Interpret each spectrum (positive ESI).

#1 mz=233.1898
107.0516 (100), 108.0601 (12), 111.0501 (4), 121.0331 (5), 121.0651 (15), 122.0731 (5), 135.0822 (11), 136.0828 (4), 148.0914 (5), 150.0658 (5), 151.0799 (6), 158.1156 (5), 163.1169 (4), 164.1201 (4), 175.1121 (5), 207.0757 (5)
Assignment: Tentative composition C16H25O+. A better scan would help confirm this. Some main peaks are unassigned, so the spectrum may be mixed. tR 6.3 min.

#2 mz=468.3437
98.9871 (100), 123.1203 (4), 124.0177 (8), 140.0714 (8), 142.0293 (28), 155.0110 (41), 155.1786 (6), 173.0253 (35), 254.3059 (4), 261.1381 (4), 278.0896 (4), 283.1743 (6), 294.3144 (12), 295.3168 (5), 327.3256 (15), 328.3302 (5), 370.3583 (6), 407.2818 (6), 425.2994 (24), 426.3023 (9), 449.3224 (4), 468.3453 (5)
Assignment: Peaks explained: 327.3256 C21H43O2+, 155.0110 C3H8O5P+, 140.0714 C7H10NO2+. Tentatively the lipid LPE O-18:0 (C23H50NO6P, [M+H]+). tR 6.6 min.

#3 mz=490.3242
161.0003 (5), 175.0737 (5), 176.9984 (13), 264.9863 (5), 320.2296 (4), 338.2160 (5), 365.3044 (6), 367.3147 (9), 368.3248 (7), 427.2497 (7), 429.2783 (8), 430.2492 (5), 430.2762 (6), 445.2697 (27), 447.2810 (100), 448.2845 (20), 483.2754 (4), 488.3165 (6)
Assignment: Peaks explained: 445.2697 C21H43NaO6P+, 429.2783 C21H43NaO5P+, 365.3044 C21H42NaO3+. Composition C23H50NNaO6P+; not identified further. tR 6.7 min.

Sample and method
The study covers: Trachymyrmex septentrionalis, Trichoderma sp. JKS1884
Instrument: maXis
Study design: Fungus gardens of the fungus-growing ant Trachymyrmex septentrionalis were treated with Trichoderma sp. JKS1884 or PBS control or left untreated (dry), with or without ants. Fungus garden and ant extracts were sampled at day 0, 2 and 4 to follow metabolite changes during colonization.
Run details: time: day 2; treatment: PBS control; material: ants; extract: dichloromethane:methanol 2:1
Dataset: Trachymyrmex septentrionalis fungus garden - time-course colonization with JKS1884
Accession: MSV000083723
